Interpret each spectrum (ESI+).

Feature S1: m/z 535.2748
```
(86.0593 9) <C4H8NO+>,
(86.0996 17),
(101.0696 12) <C4H9N2O+>,
(112.0770 10) <C6H10NO+>,
(116.0712 87) <C5H10NO2+>,
(120.0807 80) <C8H10N+>,
(130.0850 31),
(132.0652 69) <C5H10NO3+>,
(187.1442 15) <C9H19N2O2+>,
(203.1224 9),
(215.1398 17) <C10H19N2O3+>,
(219.1114 19) <C12H15N2O2+>,
(225.1574 43) <C7H21N4O4+>,
(227.1373 17) <C11H19N2O3+>,
(242.1482 13) <C11H20N3O3+>,
(243.1683 25) <C12H23N2O3+>,
(245.1488 100) <C11H21N2O4+>,
(246.1187 11),
(246.1547 13),
(250.1500 10),
(253.1544 15) <C13H21N2O3+>,
(263.1389 57) <C14H19N2O3+>,
(264.1448 12),
(273.1430 34) <C12H21N2O5+>,
(274.1459 9),
(285.1319 9) <C14H21O6+>,
(432.1662 9) <C22H26NO8+>,
(453.2885 9)
```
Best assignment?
C26H39N4O8+; most likely C26H38N4O8 as [M+H]+. No structure assigned. Likely class: Polypeptides. Confidence 0.87. Retention 3.5 min.

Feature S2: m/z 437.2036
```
(120.0815 20) <C8H10N+>,
(121.1038 12),
(129.0999 13),
(141.0676 11),
(146.0931 12) <C8H13NNa+>,
(159.1150 12),
(162.0998 16),
(164.1162 11),
(204.1021 13) <C12H14NO2+>,
(209.1236 11),
(210.0810 14),
(213.1210 12) <C8H18N2NaO3+>,
(221.1038 11) <C13H14N2Na+>,
(229.1634 15),
(254.1390 12) <C13H20NO4+>,
(258.1786 12),
(260.1262 10),
(263.1447 11) <C19H19O+>,
(267.1036 29),
(286.1088 11) <C16H16NO4+>,
(325.0703 11),
(331.1772 12) <C20H24N2NaO+>,
(335.0862 12) <C18H16NaO5+>,
(343.0821 12),
(343.1134 11),
(371.0972 17),
(418.1913 17),
(437.2037 100) <precursor>
```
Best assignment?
Tentative composition C23H30N2NaO5+. This ion alone may not settle the call. Confidence 0.70. Retention 3.7 min.

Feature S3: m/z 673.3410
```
(121.0678 6),
(149.0632 6),
(183.1466 6) <C8H20N2NaO+>,
(215.1401 8),
(227.1081 6) <C15H15O2+>,
(228.1365 8),
(229.1591 8) <C16H21O+>,
(304.1162 6),
(309.1101 5),
(319.1605 5),
(351.1352 6),
(364.2210 7),
(414.2337 15),
(421.2229 8),
(422.1591 6),
(456.2414 7),
(489.1406 6),
(494.2757 5),
(499.2627 6),
(511.2875 26),
(512.2866 6),
(530.2802 8),
(553.3006 36),
(554.3077 9),
(576.2910 11),
(637.3240 11),
(671.3178 6),
(673.3423 100) <precursor>
```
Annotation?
C32H50N4NaO10+; most likely C32H50N4O10 as [M+Na]+. No structure assigned. This ion alone may not settle the call. Confidence 0.75. Retention 3.8 min.

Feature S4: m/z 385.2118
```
(93.0705 9) <C7H9+>,
(107.0475 14),
(112.1120 6) <C7H14N+>,
(120.0782 14),
(121.0644 34) <C8H9O+>,
(123.0851 6),
(137.0562 10) <C3H9N2O4+>,
(145.0995 8),
(147.0840 9),
(149.0580 40),
(164.0257 6),
(177.0529 7),
(199.0875 6) <C12H11N2O+>,
(220.1314 100) <C13H18NO2+>,
(221.1363 26),
(227.1830 7),
(235.0997 7),
(237.1595 36) <C13H21N2O2+>,
(238.1647 7),
(239.1656 7),
(247.0377 6),
(255.1039 10),
(259.0802 6),
(369.1875 10),
(383.2006 7),
(383.2324 9),
(383.2773 12),
(385.2170 12)
```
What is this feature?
Tentative composition C22H29N2O4+. Confidence 0.78. Retention 3.9 min.

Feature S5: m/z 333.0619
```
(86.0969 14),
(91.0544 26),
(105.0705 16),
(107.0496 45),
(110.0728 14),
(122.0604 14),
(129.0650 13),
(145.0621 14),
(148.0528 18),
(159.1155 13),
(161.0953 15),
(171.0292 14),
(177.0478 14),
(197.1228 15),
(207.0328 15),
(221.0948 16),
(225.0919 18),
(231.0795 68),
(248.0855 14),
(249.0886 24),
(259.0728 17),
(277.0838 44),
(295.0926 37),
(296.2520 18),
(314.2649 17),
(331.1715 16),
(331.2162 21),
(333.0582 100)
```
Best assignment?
Low-mass fragments fit 105.0705 C8H9+, 91.0544 C7H7+, 86.0969 C5H12N+. Often a marker: 91.0544 (benzyl or tropylium), 86.0969 (leucine or isoleucine immonium); isomers are possible. Retention 3.9 min.

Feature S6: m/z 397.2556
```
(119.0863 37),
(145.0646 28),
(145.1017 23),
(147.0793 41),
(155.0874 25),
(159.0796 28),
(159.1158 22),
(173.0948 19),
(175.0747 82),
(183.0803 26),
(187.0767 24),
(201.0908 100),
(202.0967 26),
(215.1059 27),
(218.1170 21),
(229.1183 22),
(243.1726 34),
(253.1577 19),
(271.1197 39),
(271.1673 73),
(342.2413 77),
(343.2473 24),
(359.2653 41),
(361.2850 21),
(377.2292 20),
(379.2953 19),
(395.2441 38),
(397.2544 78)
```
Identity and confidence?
Low-mass fragments fit 145.1017 C11H13+, 119.0863 C9H11+. Ranked ion formulas (unconfirmed): C22H37O6+ 0.09. Retention 4.0 min.

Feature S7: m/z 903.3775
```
(110.0714 15) <C5H8N3+>,
(177.0533 10),
(181.1076 13),
(229.1546 11),
(359.7576 10),
(367.2300 11),
(397.2068 11),
(403.1740 13),
(405.1826 13),
(415.0499 13),
(437.2914 12),
(439.1735 11),
(463.1838 100),
(464.1835 18),
(466.1971 13),
(470.2294 10),
(487.2967 13),
(519.2775 12),
(571.2153 11),
(572.2952 14),
(580.3079 11),
(585.2606 10),
(596.2241 12),
(618.2775 12),
(876.1202 11),
(899.3511 27),
(900.3543 27),
(901.3610 12)
```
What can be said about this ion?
[2M+Na]+ of C24H28N2O6; best candidate, uncertain: Diferuloyl putrescine, COc1cc(C=CC(=O)NCCCCNC(=O)C=Cc2ccc(O)c(OC)c2)ccc1O. This ion alone may not settle the call. Confidence 0.54. Retention 4.1 min.

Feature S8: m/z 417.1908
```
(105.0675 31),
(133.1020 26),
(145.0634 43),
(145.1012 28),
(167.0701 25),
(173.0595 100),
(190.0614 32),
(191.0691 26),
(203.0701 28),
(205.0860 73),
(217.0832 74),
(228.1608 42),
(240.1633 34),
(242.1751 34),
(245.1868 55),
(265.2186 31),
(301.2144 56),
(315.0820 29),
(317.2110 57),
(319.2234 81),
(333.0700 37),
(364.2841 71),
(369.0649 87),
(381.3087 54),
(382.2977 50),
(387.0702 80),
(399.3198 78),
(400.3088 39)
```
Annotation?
Tentative composition C23H29O7+. Some main peaks are unassigned, so the spectrum may be mixed. Retention 4.2 min.

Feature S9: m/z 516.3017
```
(120.0825 42),
(124.0418 44) <C3H10NO2S+>,
(126.0203 100),
(133.1017 43) <C10H13+>,
(142.0255 73),
(151.0779 42) <C6H15O2S+>,
(157.0997 39),
(161.1344 51) <C9H21S+>,
(175.1511 38) <C10H23S+>,
(201.1647 52) <C15H21+>,
(209.1294 54),
(213.1620 85) <C16H21+>,
(227.1451 47) <C13H23OS+>,
(254.1919 38),
(274.1077 41) <C15H16NO4+>,
(276.1408 38) <C16H22NOS+>,
(295.2429 38) <C19H35S+>,
(310.1758 39),
(319.2374 76),
(337.2522 100) <C24H33O+>,
(355.2603 40) <C24H35O2+>,
(364.1835 44),
(382.2001 44),
(430.1203 40),
(433.2801 45),
(451.1592 41),
(462.2652 95) <C26H40NO4S+ (loss of 3 H2O)>,
(499.3068 40)
```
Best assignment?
Tentative composition C26H46NO7S+. Likely class: Steroids and steroid derivatives. Confidence 0.81. Retention 4.5 min.

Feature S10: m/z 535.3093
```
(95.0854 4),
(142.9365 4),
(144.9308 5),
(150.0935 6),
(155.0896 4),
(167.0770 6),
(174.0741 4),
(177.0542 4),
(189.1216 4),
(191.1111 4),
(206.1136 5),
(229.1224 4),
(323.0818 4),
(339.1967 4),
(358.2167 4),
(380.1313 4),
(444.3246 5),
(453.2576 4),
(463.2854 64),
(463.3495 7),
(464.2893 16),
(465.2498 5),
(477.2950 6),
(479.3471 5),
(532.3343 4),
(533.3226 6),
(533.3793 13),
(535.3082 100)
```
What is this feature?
Low-mass fragments fit 95.0854 C7H11+. Retention 4.5 min.

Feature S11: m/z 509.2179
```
(116.0699 5),
(120.0811 4),
(121.0678 6) <C5H13OS+>,
(163.1459 4),
(173.1363 4) <C10H21S+>,
(184.0717 21),
(188.0655 4),
(251.1362 4),
(252.1033 4),
(279.1745 4),
(299.1406 4),
(319.1513 4),
(329.1487 5),
(338.2563 4),
(342.2474 5),
(363.1570 7),
(367.1558 5),
(369.1912 4),
(411.2487 100) <C24H36NaO4+ (loss of H2O4S)>,
(412.2519 25),
(413.2508 9),
(423.2861 4),
(426.2657 4),
(429.2600 35) <C24H38NaO5+ (loss of SO3)>,
(430.2610 13),
(437.2724 9),
(455.2870 8),
(507.3390 6)
```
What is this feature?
C24H38NaO8S+; most likely C24H38O8S as [M+Na]+. No structure assigned. Likely class: Steroids and steroid derivatives. Confidence 0.85. Retention 4.5 min.

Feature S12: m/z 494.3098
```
(95.0855 15) <C7H11+>,
(121.1004 16) <C9H13+>,
(123.0436 15) <C7H7O2+>,
(133.0674 20),
(134.0599 23) <C8H8NO+>,
(135.1154 19) <C10H15+>,
(136.0759 22) <C8H10NO+>,
(149.0940 17),
(149.1330 16) <C11H17+>,
(157.0627 18),
(159.0802 15) <C11H11O+>,
(161.0590 17) <C10H9O2+>,
(165.0540 20) <C9H9O3+>,
(174.0919 21) <C11H12NO+>,
(197.0620 18),
(204.0645 14) <C11H10NO3+>,
(245.1508 25),
(287.1654 14) <C18H23O3+>,
(312.1952 100),
(313.1885 20),
(330.2066 42) <C20H28NO3+>,
(331.0795 33),
(376.2133 13) <C21H30NO5+>,
(377.2304 15) <C22H33O5+>,
(395.2561 16) <C26H35O3+ (loss of CH9NO4)>,
(412.2772 14),
(413.2782 14),
(419.2636 17)
```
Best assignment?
Tentative composition C27H44NO7+. A better scan would help confirm this. Confidence 0.70. Retention 4.6 min.

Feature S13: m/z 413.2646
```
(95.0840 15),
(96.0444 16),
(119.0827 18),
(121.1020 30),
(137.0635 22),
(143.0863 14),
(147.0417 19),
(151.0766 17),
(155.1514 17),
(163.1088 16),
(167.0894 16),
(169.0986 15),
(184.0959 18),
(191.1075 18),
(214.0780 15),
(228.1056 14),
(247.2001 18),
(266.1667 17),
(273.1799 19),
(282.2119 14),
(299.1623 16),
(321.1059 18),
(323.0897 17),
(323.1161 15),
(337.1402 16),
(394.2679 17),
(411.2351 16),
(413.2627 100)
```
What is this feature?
Tentative composition C24H38NaO4+. A better scan would help confirm this. Some main peaks are unassigned, so the spectrum may be mixed. Retention 4.6 min.

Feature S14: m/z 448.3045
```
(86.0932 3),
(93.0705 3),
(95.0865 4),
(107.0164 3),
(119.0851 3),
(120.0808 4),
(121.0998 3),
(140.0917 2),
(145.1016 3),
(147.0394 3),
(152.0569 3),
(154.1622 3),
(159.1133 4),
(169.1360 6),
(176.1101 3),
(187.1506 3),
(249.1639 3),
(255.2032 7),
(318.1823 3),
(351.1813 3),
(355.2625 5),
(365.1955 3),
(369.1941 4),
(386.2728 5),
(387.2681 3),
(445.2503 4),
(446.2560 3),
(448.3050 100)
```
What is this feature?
Tentative composition C26H42NO5+. Retention 4.7 min.

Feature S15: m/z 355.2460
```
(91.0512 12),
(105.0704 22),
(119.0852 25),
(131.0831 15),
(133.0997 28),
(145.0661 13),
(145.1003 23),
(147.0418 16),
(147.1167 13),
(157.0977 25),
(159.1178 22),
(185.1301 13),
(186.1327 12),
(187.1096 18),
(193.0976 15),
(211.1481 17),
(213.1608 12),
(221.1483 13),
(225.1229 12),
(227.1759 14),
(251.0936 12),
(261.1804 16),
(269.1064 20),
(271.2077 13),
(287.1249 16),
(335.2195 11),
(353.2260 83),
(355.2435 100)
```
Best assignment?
Low-mass fragments fit 159.1178 C12H15+, 147.1167 C11H15+, 119.0852 C9H11+, 105.0704 C8H9+. Retention 4.7 min.

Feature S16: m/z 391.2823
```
(93.0712 33) <C7H9+>,
(105.0708 41) <C8H9+>,
(107.0864 29) <C8H11+>,
(119.0870 33),
(121.0999 38) <C9H13+>,
(133.1010 47) <C10H13+>,
(135.1148 40),
(145.1005 34) <C11H13+>,
(147.1155 61) <C11H15+>,
(148.1174 30),
(157.1004 32) <C12H13+>,
(159.1143 53),
(161.1324 44) <C12H17+>,
(185.1322 38) <C14H17+>,
(187.1456 26),
(189.1236 25),
(199.1490 30) <C15H19+>,
(207.1351 49),
(211.1476 23) <C16H19+>,
(213.1641 32) <C16H21+>,
(232.1704 73),
(247.1668 27),
(261.1840 29) <C17H25O2+>,
(337.2508 23) <C24H33O+ (loss of 3 H2O)>,
(351.1816 23),
(353.2404 24),
(355.2603 100) <C24H35O2+ (loss of 2 H2O)>,
(369.1907 25)
```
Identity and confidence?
Composition C24H39O4+; not identified further. Likely class: Steroids and steroid derivatives. A better scan would help confirm this. Confidence 0.98. Retention 4.7 min.
Chance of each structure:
- 0.14 7alpha-hydroxy-3-oxo-5beta-cholan-24-oate, CC(CCC(=O)O)C1CCC2C3C(O)CC4CC(=O)CCC4(C)C3CCC12C as [M+H]+
- 0.08 3alpha,12alpha-Dihydroxy-5beta-chol-7-en-24-oic Acid, CC(CCC(=O)O)C1CCC2C3=CCC4CC(O)CCC4(C)C3CC(O)C21C as [M+H]+
- 0.06 CC(CCC(=O)O)C1CCC2C3C(O)CC4CC(O)CCC4(C)C3C(O)CC12C as [M+H-H2O]+
- 0.03 Cygnocholic acid, CC(CCC(=O)O)C1CC(O)C2C3C(O)CC4CC(O)CCC4(C)C3CCC12C as [M+H-H2O]+
- 0.03 avicholic acid, CC(CCC(=O)O)C1C(O)CC2C3C(O)CC4CC(O)CCC4(C)C3CCC21C as [M+H-H2O]+
- 0.66 not listed

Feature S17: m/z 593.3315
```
(142.9379 6),
(164.0662 2),
(180.1023 4),
(213.1226 3),
(300.1856 2),
(301.1033 5) <C24H13+>,
(301.1487 2),
(325.1523 2),
(343.1641 100) <C19H23N2O4+>,
(344.1709 91),
(345.1747 24),
(346.1776 5),
(353.2303 4) <C20H33O5+>,
(466.2355 8),
(467.2408 4),
(468.2479 23) <C26H34N3O5+>,
(469.2539 18),
(470.2641 6) <C26H36N3O5+>,
(471.2675 2),
(471.3093 3),
(472.3176 2),
(591.3168 10),
(593.3321 42) <precursor>
```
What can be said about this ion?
C33H45N4O6+; most likely C33H44N4O6 as [M+H]+. No structure assigned. Likely class: Tetrapyrroles and derivatives. Confidence 0.86. Retention 4.8 min.
Chance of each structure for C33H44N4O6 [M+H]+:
- 0.12 CCC1=C(C)C(=O)NC1CC1=NC(=Cc2[nH]c(CC3NC(=O)C(CC)C3C)c(C)c2CCC(=O)O)C(CCC(=O)O)=C1C (in silico)
- 0.04 CCC=C(C)C(Cc1[nH]c(C=C2N=C(CC3NC(=O)C(C)=C3CC)C(C)=C2CCC(=O)O)c(CCC(=O)O)c1C)NC=O
- 0.84 not listed

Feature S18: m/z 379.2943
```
(91.0563 23),
(95.0883 36),
(109.1007 27) <C8H13+>,
(113.0598 45) <C6H9O2+>,
(119.0857 29) <C9H11+>,
(121.1017 25) <C9H13+>,
(129.0693 30) <C10H9+>,
(131.0831 27),
(133.1006 26) <C10H13+>,
(137.1397 25),
(140.1067 21) <C8H14NO+>,
(143.0831 28),
(147.1165 45) <C11H15+>,
(151.0748 22) <C9H11O2+>,
(153.0959 28),
(163.0749 22) <C10H11O2+>,
(163.1088 31) <C6H15N2O3+>,
(194.1171 24) <C11H16NO2+>,
(211.1418 23),
(227.1795 26),
(245.1868 32) <C12H25N2O3+>,
(263.1964 42),
(342.2359 24),
(344.2560 35) <C22H34NO2+ (loss of H2O + NH3)>,
(345.2643 29),
(361.2826 33) <C22H37N2O2+ (loss of H2O)>,
(362.2708 63) <C22H36NO3+ (loss of NH3)>,
(379.2931 100) <precursor>
```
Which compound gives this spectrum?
Tentative composition C22H39N2O3+. A better scan would help confirm this. Confidence 0.80. Retention 4.8 min.

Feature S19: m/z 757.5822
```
(149.0620 2),
(163.0777 4),
(245.1871 5) <C12H25N2O3+>,
(256.1725 2),
(273.1840 6) <C18H25O2+>,
(290.2128 8) <C18H28NO2+>,
(344.2566 17),
(349.1966 2),
(351.2144 2),
(353.2313 4),
(355.2631 4) <C24H35O2+>,
(356.2723 2),
(361.2836 85),
(362.2870 24),
(363.2933 5),
(379.2935 100),
(380.2959 27),
(381.3017 3),
(401.2761 12) <C19H37N4O5+>,
(402.2786 2)
```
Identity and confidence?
Tentative composition C44H77N4O6+. Confidence 0.58. Retention 4.9 min.

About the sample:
Species: Mus musculus
MS platform: maXis
Treatment: drinking water only (control)
Treatment stage: Post-treatment
Method: C18 reverse phase, positive ESI LC-MS/MS
Time: day after treatment: d17
Material: feces
Accession: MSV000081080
